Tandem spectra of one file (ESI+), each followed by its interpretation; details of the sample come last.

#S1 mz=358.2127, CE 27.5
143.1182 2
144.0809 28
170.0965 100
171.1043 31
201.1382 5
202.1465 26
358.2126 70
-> Best ion formula, uncertain: C20H28N3O3+.

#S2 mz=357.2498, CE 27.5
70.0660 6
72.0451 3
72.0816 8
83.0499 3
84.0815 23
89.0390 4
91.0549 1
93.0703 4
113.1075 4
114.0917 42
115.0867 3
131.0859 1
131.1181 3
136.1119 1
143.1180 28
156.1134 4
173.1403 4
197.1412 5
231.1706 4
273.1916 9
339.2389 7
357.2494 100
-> Ion C17H33N4O4+, likely [M+H]+ of C17H32N4O4; structure open. Class: Carboxylic acids and derivatives.

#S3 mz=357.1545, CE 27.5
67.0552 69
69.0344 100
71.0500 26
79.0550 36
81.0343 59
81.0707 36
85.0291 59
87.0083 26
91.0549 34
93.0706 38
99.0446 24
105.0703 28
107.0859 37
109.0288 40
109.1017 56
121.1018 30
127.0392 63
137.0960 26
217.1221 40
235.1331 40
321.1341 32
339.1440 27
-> Best ion formula, uncertain: C17H25O8+.

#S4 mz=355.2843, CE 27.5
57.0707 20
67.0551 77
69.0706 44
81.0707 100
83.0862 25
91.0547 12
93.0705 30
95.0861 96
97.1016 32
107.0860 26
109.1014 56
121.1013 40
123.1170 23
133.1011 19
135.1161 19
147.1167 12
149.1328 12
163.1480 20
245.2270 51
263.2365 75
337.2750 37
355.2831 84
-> Ion C21H39O4+, likely [M+H]+ of C21H38O4; structure open.

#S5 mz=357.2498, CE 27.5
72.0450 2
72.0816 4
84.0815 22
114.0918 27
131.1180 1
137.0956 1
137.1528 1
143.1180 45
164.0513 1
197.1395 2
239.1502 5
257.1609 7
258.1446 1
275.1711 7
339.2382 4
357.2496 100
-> Ion C17H33N4O4+, likely [M+H]+ of C17H32N4O4; structure open. Class: Carboxylic acids and derivatives.

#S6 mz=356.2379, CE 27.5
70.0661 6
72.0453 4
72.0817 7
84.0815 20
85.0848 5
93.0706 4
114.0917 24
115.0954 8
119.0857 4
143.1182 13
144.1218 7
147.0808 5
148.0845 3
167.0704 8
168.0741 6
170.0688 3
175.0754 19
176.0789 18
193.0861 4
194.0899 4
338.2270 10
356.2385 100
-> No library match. No confident formula. Precursor loses H2O to 338.2270. Small ions: 143.1182 C7H15N2O+, 119.0857 C9H11+, 114.0917 C6H12NO+, 93.0706 C7H9+.

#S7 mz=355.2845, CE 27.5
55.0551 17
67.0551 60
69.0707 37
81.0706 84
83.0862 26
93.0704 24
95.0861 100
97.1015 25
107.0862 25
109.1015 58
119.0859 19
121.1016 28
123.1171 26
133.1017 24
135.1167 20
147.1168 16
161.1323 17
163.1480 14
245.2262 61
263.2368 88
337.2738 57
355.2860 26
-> Ion C21H39O4+, likely [M+H]+ of C21H38O4; structure open.

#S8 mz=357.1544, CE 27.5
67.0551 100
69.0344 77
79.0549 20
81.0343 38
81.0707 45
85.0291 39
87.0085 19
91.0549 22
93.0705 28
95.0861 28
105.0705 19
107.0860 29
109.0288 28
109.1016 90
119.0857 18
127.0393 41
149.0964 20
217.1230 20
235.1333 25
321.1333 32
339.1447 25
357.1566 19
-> Best ion formula, uncertain: C17H25O8+.

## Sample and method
Organism listed for the study: Selaginella moellendorffii
Acquired on: Q Exactive
Study: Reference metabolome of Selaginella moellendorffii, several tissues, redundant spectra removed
